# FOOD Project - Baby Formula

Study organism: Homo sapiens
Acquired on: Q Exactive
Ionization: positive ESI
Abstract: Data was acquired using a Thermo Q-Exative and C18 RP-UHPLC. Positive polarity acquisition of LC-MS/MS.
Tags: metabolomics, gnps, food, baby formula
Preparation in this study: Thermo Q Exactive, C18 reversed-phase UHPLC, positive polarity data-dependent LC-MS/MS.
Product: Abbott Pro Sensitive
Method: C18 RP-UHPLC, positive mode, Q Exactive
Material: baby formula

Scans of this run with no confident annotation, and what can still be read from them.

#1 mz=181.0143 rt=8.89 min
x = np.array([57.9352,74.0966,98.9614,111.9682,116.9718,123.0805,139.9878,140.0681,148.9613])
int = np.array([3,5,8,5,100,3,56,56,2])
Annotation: Reads as inorganic or metal-containing ion. (p = 0.80)

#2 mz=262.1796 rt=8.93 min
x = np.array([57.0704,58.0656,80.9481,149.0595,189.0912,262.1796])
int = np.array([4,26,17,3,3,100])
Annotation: The ion is C16H24NO2+. This scan alone may not settle the call. (p = 0.90).
Fragment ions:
  262.1796 precursor
  189.0912 C12H13O2+ (loss of C4H11N)
  149.0595 C9H9O2+
  58.0656 C3H8N+
  57.0704 C4H9+

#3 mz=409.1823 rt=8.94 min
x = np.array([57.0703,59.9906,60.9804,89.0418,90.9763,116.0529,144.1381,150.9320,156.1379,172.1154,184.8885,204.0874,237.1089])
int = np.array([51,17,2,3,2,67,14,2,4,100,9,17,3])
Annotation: Small ions: 144.1381 C8H18NO+, 57.0703 C4H9+. No formula scored well. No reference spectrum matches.

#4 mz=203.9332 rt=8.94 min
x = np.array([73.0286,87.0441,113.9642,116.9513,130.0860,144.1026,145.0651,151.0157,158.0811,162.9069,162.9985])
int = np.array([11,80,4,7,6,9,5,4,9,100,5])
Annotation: No formula scored well. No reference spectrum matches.

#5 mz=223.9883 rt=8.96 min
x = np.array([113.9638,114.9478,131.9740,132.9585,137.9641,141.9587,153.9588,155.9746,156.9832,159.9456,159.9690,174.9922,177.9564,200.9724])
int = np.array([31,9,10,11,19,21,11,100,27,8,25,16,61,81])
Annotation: Reads as inorganic or metal-containing ion. (p = 0.80)

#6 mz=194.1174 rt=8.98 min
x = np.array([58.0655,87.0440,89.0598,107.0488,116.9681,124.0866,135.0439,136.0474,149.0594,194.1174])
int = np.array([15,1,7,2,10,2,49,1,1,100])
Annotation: Tentatively (4-carboxyphenyl)methyl-trimethylazanium, C[N+](C)(C)Cc1ccc(C(=O)O)cc1 (C11H16NO2, [M]+). (p = 0.55).
Fragment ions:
  194.1174 precursor
  135.0439 C8H7O2+ (loss of C3H9N)
  58.0655 C3H8N+
Possible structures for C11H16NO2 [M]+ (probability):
  (4-carboxyphenyl)methyl-trimethylazanium, C[N+](C)(C)Cc1ccc(C(=O)O)cc1 (0.55)
  (3-carboxyphenyl)methyl-trimethylazanium, C[N+](C)(C)Cc1cccc(C(=O)O)c1 (0.06)
  something else (0.39)

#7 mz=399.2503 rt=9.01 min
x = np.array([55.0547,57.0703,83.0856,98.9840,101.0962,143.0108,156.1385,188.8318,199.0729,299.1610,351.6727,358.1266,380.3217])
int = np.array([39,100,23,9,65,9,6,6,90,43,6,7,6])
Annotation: [M+H]+ of C18H39O7P, probably Tri(butoxyethyl)phosphate, CCCCOCCOP(=O)(OCCOCCCC)OCCOCCCC. Class: Organic phosphoric acids and derivatives. (p = 0.79).
Fragment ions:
  299.1610 C12H28O6P+ from *OP(=O)(OCCOCCCC)OCCOCCCC
  199.0729 C6H16O5P+
  143.0108 C2H8O5P+
  101.0962 C6H13O+ from *CCOCCCC
  98.9840 H4O4P+
  83.0856 C6H11+
  57.0703 C4H9+ from *CCCC
  55.0547 C4H7+
Possible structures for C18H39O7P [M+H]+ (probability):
  Tri(butoxyethyl)phosphate, CCCCOCCOP(=O)(OCCOCCCC)OCCOCCCC (0.79)
  something else (0.21)

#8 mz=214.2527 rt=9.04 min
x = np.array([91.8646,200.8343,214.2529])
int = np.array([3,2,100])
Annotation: Best ion formula, uncertain: C14H32N+.

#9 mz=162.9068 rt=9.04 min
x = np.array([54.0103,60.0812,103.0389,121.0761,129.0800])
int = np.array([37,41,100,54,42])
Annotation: Reads as inorganic or metal-containing ion. This scan alone may not settle the call. (p = 0.77)

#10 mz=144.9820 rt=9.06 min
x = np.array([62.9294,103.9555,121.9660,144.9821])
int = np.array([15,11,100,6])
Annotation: Reads as inorganic or metal-containing ion. (p = 0.80)

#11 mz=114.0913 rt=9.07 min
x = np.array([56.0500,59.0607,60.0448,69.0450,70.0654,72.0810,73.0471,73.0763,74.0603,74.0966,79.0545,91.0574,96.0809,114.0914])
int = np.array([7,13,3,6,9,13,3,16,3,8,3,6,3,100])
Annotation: C6H12NO+; most likely C6H11NO as [M+H]+. No structure assigned. (p = 0.76).
Fragment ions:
  114.0914 precursor
  96.0809 C6H10N+ (loss of H2O)
  79.0545 C6H7+ (loss of H2O + NH3)
  74.0603 C3H8NO+ (loss of C3H4)
  72.0810 C4H10N+ (loss of C2H2O)
  70.0654 C4H8N+ (loss of C2H4O)
  60.0448 C2H6NO+ (loss of C4H6)
  56.0500 C3H6N+ (loss of C3H6O)
Possible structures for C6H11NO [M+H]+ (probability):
  Caprolactam, OC1=NCCCCC1 (0.23)
  3-iminohexan-2-one, CCCC(=N)C(C)=O (0.06)
  something else (0.71)

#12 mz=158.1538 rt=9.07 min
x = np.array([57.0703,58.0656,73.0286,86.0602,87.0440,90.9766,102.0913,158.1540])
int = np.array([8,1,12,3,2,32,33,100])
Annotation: Best ion formula, uncertain: C9H20NO+.

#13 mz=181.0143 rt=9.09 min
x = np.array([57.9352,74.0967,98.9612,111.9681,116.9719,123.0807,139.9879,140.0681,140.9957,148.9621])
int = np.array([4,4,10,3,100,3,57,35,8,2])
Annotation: Reads as inorganic or metal-containing ion. (p = 0.80)

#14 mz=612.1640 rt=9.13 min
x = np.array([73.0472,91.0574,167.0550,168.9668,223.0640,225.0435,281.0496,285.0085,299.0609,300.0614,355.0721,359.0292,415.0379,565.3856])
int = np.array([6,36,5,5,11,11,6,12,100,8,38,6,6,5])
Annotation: Reads as siloxane background ion. (p = 0.95)

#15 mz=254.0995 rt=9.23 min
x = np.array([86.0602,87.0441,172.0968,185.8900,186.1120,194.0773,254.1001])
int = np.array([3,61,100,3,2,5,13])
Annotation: Tentatively 2-[acetyl(2-acetyloxyethyl)amino]ethyl acetate, CC(=O)OCCN(CCOC(C)=O)C(C)=O (C10H17NO5, [M+Na]+). Class: Carboxylic acids and derivatives. (p = 0.65).
Fragment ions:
  254.1001 precursor
  172.0968 C8H14NO3+ (loss of C2H3NaO2)
  87.0441 C4H7O2+
Possible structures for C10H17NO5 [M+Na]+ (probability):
  2-[acetyl(2-acetyloxyethyl)amino]ethyl acetate, CC(=O)OCCN(CCOC(C)=O)C(C)=O (0.65)
  something else (0.35)
